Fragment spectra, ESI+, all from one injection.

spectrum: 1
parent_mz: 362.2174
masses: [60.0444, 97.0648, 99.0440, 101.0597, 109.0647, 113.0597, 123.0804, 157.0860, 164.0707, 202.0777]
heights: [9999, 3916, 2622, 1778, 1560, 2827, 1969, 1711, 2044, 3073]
assignment: [null, "C6H9O+", "C5H7O2+", "C5H9O2+", "C7H9O+", "C6H9O2+", null, "C8H13O3+", "C9H10NO2+", null]
Assignment: The ion is C17H32NO7+. A better scan would help confirm this. Estimated probability 0.92. RT 6.6 min.

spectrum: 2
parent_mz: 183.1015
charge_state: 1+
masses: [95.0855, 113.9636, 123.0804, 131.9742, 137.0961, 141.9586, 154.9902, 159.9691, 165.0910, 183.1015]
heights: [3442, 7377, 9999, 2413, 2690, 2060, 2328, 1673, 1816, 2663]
assignment: ["C7H11+", null, null, null, null, null, null, null, "C10H13O2+", "precursor"]
Assignment: C10H15O3+; most likely C10H14O3 as [M+H]+. No structure assigned. Estimated probability 0.84. RT 6.5 min.

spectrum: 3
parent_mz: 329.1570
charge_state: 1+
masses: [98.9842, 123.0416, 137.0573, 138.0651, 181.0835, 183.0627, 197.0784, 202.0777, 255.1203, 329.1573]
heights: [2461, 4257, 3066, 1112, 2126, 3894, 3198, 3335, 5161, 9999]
assignment: [null, "C5H8NaO2+", "C6H10NaO2+", null, "C8H14NaO3+", "C7H12NaO4+", "C8H14NaO4+", null, "C11H20NaO5+", "precursor"]
Assignment: C14H26NaO7+; most likely C14H26O7 as [M+Na]+. No structure assigned. Estimated probability 0.80. RT 6.6 min.

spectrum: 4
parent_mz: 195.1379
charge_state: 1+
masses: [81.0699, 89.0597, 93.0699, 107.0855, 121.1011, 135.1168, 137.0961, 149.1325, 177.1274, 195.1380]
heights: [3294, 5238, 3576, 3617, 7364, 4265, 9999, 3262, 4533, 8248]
assignment: ["C6H9+", null, "C7H9+", "C8H11+", null, "C10H15+", null, "C11H17+", "C12H17O+", "precursor"]
Assignment: C12H19O2+; most likely C12H18O2 as [M+H]+. No structure assigned. Estimated probability 0.87. RT 6.9 min.

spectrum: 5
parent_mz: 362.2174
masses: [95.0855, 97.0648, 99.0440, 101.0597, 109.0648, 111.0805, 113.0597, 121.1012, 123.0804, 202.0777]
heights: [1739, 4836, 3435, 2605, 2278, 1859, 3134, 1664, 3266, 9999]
assignment: ["C7H11+", "C6H9O+", "C5H7O2+", "C5H9O2+", "C7H9O+", "C7H11O+", "C6H9O2+", null, null, null]
Assignment: Tentative composition C17H32NO7+. This ion alone may not settle the call. Estimated probability 0.78. RT 6.5 min.

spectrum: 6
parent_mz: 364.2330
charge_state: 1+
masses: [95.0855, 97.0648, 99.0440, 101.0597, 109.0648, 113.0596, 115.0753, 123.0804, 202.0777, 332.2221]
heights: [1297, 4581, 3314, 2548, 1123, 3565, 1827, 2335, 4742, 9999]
assignment: ["C7H11+", "C6H9O+", "C5H7O2+", "C5H9O2+", "C7H9O+", "C6H9O2+", "C6H11O2+", null, null, null]
Assignment: Tentative composition C17H34NO7+. Estimated probability 0.62. RT 6.9 min.

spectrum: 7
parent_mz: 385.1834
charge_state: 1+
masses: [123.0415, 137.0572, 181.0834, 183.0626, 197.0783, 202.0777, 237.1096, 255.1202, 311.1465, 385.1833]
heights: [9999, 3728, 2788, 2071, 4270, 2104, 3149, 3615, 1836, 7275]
assignment: ["C5H8NaO2+", "C6H10NaO2+", "C8H14NaO3+", "C7H12NaO4+", "C8H14NaO4+", null, "C11H18NaO4+", "C11H20NaO5+", "C14H24NaO6+", "precursor"]
Assignment: Tentative composition C17H30NaO8+. Estimated probability 0.62. RT 6.6 min.

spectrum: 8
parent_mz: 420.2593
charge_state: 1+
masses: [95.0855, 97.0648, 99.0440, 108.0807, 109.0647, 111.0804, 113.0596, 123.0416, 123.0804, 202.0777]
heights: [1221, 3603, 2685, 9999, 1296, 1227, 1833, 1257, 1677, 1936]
assignment: ["C7H11+", "C6H9O+", "C5H7O2+", null, "C7H9O+", "C7H11O+", "C6H9O2+", null, null, null]
Assignment: Tentative composition C20H38NO8+. Estimated probability 0.84. RT 6.6 min.

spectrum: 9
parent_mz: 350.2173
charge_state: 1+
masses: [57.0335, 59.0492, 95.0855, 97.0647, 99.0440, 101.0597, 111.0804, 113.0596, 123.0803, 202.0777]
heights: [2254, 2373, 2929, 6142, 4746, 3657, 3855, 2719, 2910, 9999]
assignment: ["C3H5O+", "C3H7O+", "C7H11+", "C6H9O+", "C5H7O2+", "C5H9O2+", "C7H11O+", "C6H9O2+", null, null]
Assignment: C16H32NO7+; most likely C16H28O7 as [M+NH4]+. No structure assigned. Estimated probability 0.93. RT 6.9 min.

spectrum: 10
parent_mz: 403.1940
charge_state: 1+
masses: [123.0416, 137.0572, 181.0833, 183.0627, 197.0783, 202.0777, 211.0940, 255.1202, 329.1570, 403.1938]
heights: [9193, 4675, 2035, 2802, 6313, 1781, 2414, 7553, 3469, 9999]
assignment: ["C5H8NaO2+", "C6H10NaO2+", "C8H14NaO3+", "C7H12NaO4+", "C8H14NaO4+", null, "C9H16NaO4+", "C11H20NaO5+", "C14H26NaO7+", "precursor"]
Assignment: Tentative composition C17H32NaO9+. Estimated probability 0.64. RT 6.5 min.

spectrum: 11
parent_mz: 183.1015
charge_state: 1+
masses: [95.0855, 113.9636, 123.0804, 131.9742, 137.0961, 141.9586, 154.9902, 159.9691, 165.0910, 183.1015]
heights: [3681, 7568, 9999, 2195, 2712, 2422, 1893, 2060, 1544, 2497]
assignment: ["C7H11+", null, null, null, null, null, null, null, "C10H13O2+", "precursor"]
Assignment: C10H15O3+; most likely C10H14O3 as [M+H]+. No structure assigned. Estimated probability 0.84. RT 6.6 min.

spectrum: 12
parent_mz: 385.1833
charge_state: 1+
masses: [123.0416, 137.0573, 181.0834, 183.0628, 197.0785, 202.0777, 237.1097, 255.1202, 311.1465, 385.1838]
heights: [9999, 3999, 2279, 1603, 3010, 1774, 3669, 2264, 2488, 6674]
assignment: ["C5H8NaO2+", "C6H10NaO2+", "C8H14NaO3+", "C7H12NaO4+", "C8H14NaO4+", null, "C11H18NaO4+", "C11H20NaO5+", "C14H24NaO6+", "precursor"]
Assignment: Tentative composition C17H30NaO8+. Estimated probability 0.62. RT 6.5 min.

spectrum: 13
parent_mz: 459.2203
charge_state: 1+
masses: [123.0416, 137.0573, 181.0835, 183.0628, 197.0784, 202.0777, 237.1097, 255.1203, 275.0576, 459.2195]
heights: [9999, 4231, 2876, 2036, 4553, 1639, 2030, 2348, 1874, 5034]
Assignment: Reads as magnesium adduct ion (MgC16H38N3O8Cl+). Estimated probability 0.57. RT 6.6 min.

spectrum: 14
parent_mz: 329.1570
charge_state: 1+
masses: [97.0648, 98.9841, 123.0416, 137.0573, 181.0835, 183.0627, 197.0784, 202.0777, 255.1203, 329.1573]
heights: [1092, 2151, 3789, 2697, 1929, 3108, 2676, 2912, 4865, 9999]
assignment: ["C6H9O+", null, "C5H8NaO2+", "C6H10NaO2+", "C8H14NaO3+", "C7H12NaO4+", "C8H14NaO4+", null, "C11H20NaO5+", "precursor"]
Assignment: C14H26NaO7+; most likely C14H26O7 as [M+Na]+. No structure assigned. Estimated probability 0.80. RT 6.8 min.

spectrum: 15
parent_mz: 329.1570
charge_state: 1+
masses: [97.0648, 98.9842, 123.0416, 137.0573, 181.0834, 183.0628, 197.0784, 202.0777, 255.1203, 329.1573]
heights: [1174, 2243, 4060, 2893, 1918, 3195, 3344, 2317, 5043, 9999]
assignment: ["C6H9O+", null, "C5H8NaO2+", "C6H10NaO2+", "C8H14NaO3+", "C7H12NaO4+", "C8H14NaO4+", null, "C11H20NaO5+", "precursor"]
Assignment: C14H26NaO7+; most likely C14H26O7 as [M+Na]+. No structure assigned. Estimated probability 0.80. RT 6.8 min.

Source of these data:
Source given for the study: environmental samples
Study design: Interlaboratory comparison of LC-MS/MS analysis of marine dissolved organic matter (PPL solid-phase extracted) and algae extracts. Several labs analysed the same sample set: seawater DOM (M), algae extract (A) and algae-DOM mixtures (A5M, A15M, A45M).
This injection: material: algae extract; extract: PPL solid-phase extraction; method: laboratory 19
Study: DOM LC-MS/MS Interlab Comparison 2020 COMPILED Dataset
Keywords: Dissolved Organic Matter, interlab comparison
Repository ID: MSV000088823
